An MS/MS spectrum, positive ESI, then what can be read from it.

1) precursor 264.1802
strong (>30%): 91.0546 [C7H7+] 101.0600 [C5H9O2+] 111.0443 [C6H7O2+] 129.0547 [C6H9O3+] 147.0649 [C6H11O4+] 151.0754 [C9H11O2+] 192.0318
medium (5-30%): 90.8804 123.0812 [C8H11O+] 126.0555 [C6H8NO2+] 130.0863 [C6H12NO2+] 135.0396 166.0542 172.1332 [C9H18NO2+ (loss of C3H8O3)] 183.1013 [C10H15O3+ (loss of C2H11NO2)] 191.0292 210.0433 236.1266
Assignment: Tentative composition C12H26NO5+. It comes off at 4.2 min.

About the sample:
MS platform: Q Exactive
Method: C18 reverse phase, Q Exactive
Run type: blank
Project: DOM samples from Aruba 2019
